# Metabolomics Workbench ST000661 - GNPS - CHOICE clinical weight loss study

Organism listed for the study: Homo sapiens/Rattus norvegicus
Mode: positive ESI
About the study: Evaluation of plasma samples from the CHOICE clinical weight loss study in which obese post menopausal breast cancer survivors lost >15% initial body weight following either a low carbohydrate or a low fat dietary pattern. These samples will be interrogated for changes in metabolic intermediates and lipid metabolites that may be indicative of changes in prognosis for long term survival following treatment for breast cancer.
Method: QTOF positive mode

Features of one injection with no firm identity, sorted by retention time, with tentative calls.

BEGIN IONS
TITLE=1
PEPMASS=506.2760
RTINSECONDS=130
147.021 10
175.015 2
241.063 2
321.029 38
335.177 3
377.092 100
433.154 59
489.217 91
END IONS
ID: Best ion formula, uncertain: C28H36N5O4+. Much of the strong signal is not assigned to this ion.

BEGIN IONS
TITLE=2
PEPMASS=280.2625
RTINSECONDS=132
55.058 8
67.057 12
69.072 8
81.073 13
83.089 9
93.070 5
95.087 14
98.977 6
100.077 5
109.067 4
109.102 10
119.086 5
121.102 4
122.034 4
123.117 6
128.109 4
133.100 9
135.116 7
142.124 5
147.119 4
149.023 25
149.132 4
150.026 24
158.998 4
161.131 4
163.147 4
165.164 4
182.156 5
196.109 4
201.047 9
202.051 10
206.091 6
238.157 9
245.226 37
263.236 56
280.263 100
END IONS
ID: Ion formula C18H34NO+; adduct and structure open.

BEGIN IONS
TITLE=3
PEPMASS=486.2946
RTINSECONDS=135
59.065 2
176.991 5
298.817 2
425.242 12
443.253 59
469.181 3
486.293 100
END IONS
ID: Probably LPE O-18:2, C23H46NO6P, as [M+Na]+.
Fragment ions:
- 425.242 = C21H39NaO5P+ loss of C2H7NO
- 443.253 = C21H41NaO6P+ loss of C2H5N
- 486.293 = C23H46NNaO6P+ (precursor)

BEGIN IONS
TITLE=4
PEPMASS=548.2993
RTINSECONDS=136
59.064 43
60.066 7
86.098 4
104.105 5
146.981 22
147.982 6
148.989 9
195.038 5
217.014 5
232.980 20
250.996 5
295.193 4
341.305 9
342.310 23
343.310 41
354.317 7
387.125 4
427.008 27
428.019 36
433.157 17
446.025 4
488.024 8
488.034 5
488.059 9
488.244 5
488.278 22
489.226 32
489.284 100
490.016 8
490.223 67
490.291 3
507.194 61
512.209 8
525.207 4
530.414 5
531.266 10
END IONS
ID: Losses from the precursor: C3H9N to 489.226, C2H4O2 to 488.278. Formula: undetermined. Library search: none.

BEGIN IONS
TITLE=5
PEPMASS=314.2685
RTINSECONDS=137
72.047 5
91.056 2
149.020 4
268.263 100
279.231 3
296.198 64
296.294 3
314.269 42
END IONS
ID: C18H36NO3+; most likely C18H35NO3 as [M+H]+. No structure assigned.
Fragment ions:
- 268.263 = C17H34NO+ loss of CH2O2
- 314.269 = C18H36NO3+ (precursor)

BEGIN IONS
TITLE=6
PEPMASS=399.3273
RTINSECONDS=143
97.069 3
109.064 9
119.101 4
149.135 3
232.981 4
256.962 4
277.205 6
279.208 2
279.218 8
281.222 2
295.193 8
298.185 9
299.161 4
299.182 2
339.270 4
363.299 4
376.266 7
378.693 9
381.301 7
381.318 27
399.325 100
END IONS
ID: Best ion formula, uncertain: C27H43O2+.

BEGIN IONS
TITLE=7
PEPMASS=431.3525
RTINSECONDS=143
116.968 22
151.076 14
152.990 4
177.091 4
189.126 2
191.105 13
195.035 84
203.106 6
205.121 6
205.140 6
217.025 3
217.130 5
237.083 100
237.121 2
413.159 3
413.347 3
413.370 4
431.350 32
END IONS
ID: Best ion formula, uncertain: C28H47O3+. A better scan would help confirm this. Much of the strong signal is not assigned to this ion.

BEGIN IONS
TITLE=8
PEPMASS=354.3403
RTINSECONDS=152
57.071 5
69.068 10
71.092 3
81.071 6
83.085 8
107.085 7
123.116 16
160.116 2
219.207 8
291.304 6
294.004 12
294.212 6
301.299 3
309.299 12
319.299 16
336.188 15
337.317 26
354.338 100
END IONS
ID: Fragments with one fitting formula: 107.085 C8H11+, 83.085 C6H11+, 57.071 C4H9+. Formula: undetermined. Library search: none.
